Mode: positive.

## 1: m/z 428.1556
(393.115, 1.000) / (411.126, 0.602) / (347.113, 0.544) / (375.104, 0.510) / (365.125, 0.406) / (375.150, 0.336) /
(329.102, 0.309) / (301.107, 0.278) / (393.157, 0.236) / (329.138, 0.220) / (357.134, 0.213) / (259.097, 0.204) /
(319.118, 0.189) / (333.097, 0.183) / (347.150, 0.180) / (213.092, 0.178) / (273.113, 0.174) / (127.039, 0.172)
By mass alone: 127.039 C6H7O3+. Formula: undetermined. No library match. RT 3.3 min.

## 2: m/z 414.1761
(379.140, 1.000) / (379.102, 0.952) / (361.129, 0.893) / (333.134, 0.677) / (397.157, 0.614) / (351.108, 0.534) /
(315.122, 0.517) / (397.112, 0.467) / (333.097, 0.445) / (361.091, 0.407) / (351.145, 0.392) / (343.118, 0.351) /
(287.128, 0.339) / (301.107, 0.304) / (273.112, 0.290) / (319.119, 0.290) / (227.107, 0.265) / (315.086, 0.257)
Neutral losses: H2O + NH3 to 379.140. Formula: undetermined. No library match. RT 3.6 min.

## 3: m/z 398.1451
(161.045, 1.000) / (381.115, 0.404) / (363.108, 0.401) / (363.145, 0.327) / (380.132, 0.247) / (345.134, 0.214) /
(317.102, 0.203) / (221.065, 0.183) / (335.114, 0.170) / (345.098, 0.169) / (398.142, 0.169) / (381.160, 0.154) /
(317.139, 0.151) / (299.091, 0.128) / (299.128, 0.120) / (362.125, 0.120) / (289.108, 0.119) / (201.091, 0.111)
Ion formula C18H24NO9+; adduct and structure open. A better scan would help confirm this. Confidence 0.98. RT 3.3 min.
Fragment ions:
- 161.045 C6H9O5+
- 201.091 C13H13O2+
- 221.065 C8H13O7+
- 289.108 C16H17O5+
- 299.091 C17H15O5+
- 317.102 C17H17O6+
- 345.098 C18H17O7+
- 362.125 C18H20NO7+
- 363.108 C18H19O8+
- 398.142 precursor

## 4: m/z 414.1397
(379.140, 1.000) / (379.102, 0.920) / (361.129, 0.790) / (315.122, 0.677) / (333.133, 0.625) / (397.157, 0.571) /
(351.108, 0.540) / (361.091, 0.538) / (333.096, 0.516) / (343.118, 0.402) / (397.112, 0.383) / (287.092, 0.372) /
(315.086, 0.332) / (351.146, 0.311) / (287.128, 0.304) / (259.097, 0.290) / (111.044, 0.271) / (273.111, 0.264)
Ion formula C18H24NO10+; adduct and structure open. Confidence 0.98. RT 3.4 min.
Fragment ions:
- 111.044 C6H7O2+
- 259.097 C15H15O4+
- 273.111 C16H17O4+
- 287.092 C16H15O5+
- 287.128 C17H19O4+
- 315.086 C17H15O6+
- 333.096 C17H17O7+
- 351.108 C17H19O8+
- 361.091 C18H17O8+
- 379.102 C18H19O9+
- 397.112 C18H21O10+

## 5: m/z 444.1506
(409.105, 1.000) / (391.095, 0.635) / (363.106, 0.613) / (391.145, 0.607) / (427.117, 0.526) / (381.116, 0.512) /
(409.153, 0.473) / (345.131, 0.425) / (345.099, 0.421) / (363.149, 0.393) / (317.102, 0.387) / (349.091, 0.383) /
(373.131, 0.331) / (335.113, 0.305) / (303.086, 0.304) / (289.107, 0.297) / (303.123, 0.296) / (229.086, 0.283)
Likely formula C19H22O11 ([M+NH4]+, ion C19H26NO11+). Confidence 0.96. RT 3.3 min.
Fragment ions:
- 229.086 C14H13O3+
- 289.107 C16H17O5+
- 303.086 C16H15O6+
- 303.123 C17H19O5+
- 317.102 C17H17O6+
- 335.113 C17H19O7+
- 349.091 C17H17O8+
- 363.106 C18H19O8+
- 381.116 C18H21O9+

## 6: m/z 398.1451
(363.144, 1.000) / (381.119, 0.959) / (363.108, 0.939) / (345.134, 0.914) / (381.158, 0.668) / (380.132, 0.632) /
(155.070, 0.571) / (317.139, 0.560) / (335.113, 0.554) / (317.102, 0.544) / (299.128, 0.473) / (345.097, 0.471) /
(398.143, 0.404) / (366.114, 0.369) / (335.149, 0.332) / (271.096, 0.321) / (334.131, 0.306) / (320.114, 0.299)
Ion formula C18H24NO9+; adduct and structure open. Confidence 0.95. RT 3.7 min.
Fragment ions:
- 155.070 C8H11O3+
- 271.096 C16H15O4+
- 317.102 C17H17O6+
- 320.114 C16H18NO6+
- 335.113 C17H19O7+
- 345.097 C18H17O7+
- 363.108 C18H19O8+
- 381.119 C18H21O9+
- 398.143 precursor

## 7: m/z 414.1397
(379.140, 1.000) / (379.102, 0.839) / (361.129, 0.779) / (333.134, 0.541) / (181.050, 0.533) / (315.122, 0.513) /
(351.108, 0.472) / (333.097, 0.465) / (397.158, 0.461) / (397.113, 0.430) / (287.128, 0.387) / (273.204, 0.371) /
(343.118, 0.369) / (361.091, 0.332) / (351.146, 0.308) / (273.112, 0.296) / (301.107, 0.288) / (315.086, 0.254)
Likely formula C18H20O10 ([M+NH4]+, ion C18H24NO10+). Confidence 0.89. RT 3.5 min.
Fragment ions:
- 181.050 C9H9O4+
- 273.112 C16H17O4+
- 287.128 C17H19O4+
- 301.107 C17H17O5+
- 315.086 C17H15O6+
- 333.097 C17H17O7+
- 351.108 C17H19O8+
- 361.091 C18H17O8+
- 379.102 C18H19O9+
- 397.113 C18H21O10+

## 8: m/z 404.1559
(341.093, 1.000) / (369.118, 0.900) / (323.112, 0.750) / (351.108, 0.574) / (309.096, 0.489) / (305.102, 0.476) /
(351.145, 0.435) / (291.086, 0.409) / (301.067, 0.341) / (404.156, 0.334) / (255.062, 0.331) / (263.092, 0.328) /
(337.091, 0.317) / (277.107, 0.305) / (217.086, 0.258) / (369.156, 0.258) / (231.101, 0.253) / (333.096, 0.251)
Likely formula C17H22O10 ([M+NH4]+, ion C17H26NO10+). Confidence 0.91. RT 3.7 min.
Fragment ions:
- 217.086 C13H13O3+
- 231.101 C14H15O3+
- 263.092 C14H15O5+
- 277.107 C15H17O5+
- 291.086 C15H15O6+
- 305.102 C16H17O6+
- 309.096 C15H17O7+
- 323.112 C16H19O7+
- 333.096 C17H17O7+
- 337.091 C16H17O8+
- 351.108 C17H19O8+
- 369.118 C17H21O9+
- 404.156 precursor

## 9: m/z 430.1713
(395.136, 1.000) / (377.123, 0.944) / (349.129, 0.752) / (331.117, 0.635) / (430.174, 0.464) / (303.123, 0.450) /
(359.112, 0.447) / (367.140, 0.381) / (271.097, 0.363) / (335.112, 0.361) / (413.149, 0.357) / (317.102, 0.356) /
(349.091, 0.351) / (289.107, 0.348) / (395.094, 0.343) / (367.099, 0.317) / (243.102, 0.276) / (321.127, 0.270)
Likely formula C19H24O10 ([M+NH4]+, ion C19H28NO10+). Confidence 0.96. RT 3.5 min.
Fragment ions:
- 271.097 C16H15O4+
- 289.107 C16H17O5+
- 303.123 C17H19O5+
- 317.102 C17H17O6+
- 331.117 C18H19O6+
- 335.112 C17H19O7+
- 349.091 C17H17O8+
- 349.129 C18H21O7+
- 359.112 C19H19O7+
- 367.140 C18H23O8+
- 377.123 C19H21O8+
- 430.174 precursor

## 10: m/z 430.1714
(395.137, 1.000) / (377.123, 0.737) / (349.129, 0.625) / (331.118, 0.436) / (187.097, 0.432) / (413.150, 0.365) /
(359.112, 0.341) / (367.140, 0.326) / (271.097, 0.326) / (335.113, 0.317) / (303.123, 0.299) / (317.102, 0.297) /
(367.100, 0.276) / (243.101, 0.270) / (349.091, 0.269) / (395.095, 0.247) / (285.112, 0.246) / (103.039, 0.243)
Ion formula C19H28NO10+; adduct and structure open. A better scan would help confirm this. Confidence 0.94. RT 3.6 min.
Fragment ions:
- 103.039 C4H7O3+
- 187.097 C9H15O4+
- 271.097 C16H15O4+
- 285.112 C17H17O4+
- 303.123 C17H19O5+
- 317.102 C17H17O6+
- 331.118 C18H19O6+
- 335.113 C17H19O7+
- 349.091 C17H17O8+
- 349.129 C18H21O7+
- 359.112 C19H19O7+
- 367.140 C18H23O8+
- 377.123 C19H21O8+

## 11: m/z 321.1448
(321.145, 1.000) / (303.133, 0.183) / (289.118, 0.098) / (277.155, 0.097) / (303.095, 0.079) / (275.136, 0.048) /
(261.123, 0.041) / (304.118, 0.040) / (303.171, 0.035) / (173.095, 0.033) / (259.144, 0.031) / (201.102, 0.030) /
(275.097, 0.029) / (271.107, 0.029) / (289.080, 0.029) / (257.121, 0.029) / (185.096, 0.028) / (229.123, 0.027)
Ion formula C16H21N2O5+; adduct and structure open. Confidence 0.94. RT 3.3 min.
Fragment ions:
- 185.096 C13H13O+
- 201.102 C12H13N2O+
- 229.123 C15H17O2+
- 259.144 C15H19N2O2+
- 261.123 C14H17N2O3+
- 271.107 C15H15N2O3+
- 277.155 C15H21N2O3+
- 289.118 C15H17N2O4+
- 304.118 C16H18NO5+
- 321.145 precursor

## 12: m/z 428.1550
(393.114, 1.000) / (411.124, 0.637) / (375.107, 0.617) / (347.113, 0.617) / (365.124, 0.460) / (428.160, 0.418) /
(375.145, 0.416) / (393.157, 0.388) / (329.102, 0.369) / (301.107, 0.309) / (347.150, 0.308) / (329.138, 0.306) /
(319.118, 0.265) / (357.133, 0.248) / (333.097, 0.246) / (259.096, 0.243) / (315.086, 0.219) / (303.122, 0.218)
Likely formula C19H22O10 ([M+NH4]+, ion C19H26NO10+). Confidence 0.88. RT 3.6 min.
Fragment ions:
- 259.096 C15H15O4+
- 301.107 C17H17O5+
- 303.122 C17H19O5+
- 315.086 C17H15O6+
- 319.118 C17H19O6+
- 329.102 C18H17O6+
- 333.097 C17H17O7+
- 347.113 C18H19O7+
- 365.124 C18H21O8+
- 375.107 C19H19O8+
- 428.160 precursor

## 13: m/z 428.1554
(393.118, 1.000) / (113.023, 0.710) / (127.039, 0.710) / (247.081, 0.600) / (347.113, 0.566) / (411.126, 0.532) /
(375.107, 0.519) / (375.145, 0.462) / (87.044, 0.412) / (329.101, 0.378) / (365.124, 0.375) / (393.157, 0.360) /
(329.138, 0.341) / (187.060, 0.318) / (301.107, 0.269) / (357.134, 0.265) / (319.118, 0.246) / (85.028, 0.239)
Likely formula C19H22O10 ([M+NH4]+, ion C19H26NO10+). Confidence 0.86. RT 3.5 min.
Fragment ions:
- 85.028 C4H5O2+
- 87.044 C4H7O2+
- 113.023 C5H5O3+
- 127.039 C6H7O3+
- 187.060 C8H11O5+
- 247.081 C10H15O7+
- 301.107 C17H17O5+
- 319.118 C17H19O6+
- 329.101 C18H17O6+
- 347.113 C18H19O7+
- 365.124 C18H21O8+
- 375.107 C19H19O8+
- 393.118 C19H21O9+

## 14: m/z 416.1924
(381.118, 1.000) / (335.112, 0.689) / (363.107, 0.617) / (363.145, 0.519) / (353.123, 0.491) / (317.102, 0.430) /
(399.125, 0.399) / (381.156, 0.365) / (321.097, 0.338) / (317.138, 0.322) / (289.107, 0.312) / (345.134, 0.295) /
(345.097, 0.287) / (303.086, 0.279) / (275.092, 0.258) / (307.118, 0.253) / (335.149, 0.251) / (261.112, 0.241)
Likely metal adduct ion. Confidence 0.86. RT 3.6 min.

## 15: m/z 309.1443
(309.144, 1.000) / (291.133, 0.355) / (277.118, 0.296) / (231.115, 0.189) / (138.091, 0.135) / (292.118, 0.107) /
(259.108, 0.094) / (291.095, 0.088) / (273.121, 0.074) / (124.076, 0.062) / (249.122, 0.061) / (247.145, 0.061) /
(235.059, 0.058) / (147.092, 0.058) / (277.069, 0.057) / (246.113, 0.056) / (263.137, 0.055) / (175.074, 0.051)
Tentative composition C15H21N2O5+. Confidence 0.76. RT 3.4 min.
Fragment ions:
- 124.076 C7H10NO+
- 138.091 C8H12NO+
- 147.092 C9H11N2+
- 175.074 C11H11O2+
- 246.113 C14H16NO3+
- 247.145 C14H19N2O2+
- 259.108 C14H15N2O3+
- 277.118 C14H17N2O4+
- 291.133 C15H19N2O4+
- 292.118 C15H18NO5+
- 309.144 precursor

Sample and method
Source given for the study: environmental samples
Acquired on: Q Exactive
Study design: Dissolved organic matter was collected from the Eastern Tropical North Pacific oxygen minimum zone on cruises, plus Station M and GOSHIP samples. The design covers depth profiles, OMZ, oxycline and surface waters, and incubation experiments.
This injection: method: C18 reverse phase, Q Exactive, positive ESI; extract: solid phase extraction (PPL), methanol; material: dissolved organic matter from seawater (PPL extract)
Project: Lab ETNP 2017 and 2018
Accession: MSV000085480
